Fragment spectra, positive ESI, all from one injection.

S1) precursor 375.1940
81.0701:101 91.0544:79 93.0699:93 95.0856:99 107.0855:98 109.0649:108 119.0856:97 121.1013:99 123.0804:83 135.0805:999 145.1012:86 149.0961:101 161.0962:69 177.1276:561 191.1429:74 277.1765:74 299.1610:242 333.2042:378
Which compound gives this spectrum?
Ion C20H32KO4+, likely [M+K]+ of C20H32O4; structure open. Another ion of the same compound would help confirm this. Estimated probability 0.79. RT = 769 s.
Assigned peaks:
- 81.0701: C6H9+
- 91.0544: C7H7+
- 93.0699: C7H9+
- 95.0856: C7H11+
- 107.0855: C8H11+
- 109.0649: C7H9O+
- 119.0856: C9H11+
- 123.0804: C8H11O+
- 135.0805: C9H11O+
- 145.1012: C11H13+
- 149.0961: C10H13O+
- 161.0962: C11H13O+
- 177.1276: C12H17O+
- 191.1429: C13H19O+
- 299.1610: C14H28KO4+ (C6H4 lost)

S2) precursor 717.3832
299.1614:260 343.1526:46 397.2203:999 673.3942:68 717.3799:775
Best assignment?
Tentative composition C34H60NaO14+. The selected precursor is its M+2 isotope peak. Estimated probability 0.52. RT = 767 s

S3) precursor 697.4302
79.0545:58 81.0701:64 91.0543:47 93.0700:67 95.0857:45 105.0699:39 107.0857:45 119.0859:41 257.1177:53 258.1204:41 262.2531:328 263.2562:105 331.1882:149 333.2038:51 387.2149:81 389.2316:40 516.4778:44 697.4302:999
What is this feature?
Low-mass fragments fit 119.0859 C9H11+, 107.0857 C8H11+, 105.0699 C8H9+, 95.0857 C7H11+, 93.0700 C7H9+, 91.0543 C7H7+, 81.0701 C6H9+, 79.0545 C6H7+. RT = 766 s

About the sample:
Species named by the depositors: Solanum lycopersicum
Instrument: Q Exactive
Extract: methanol-water (1:1)
Method: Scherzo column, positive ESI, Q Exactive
Title: Tomato Endophyte Positive Mode
Keywords: Tomato, Endophyte
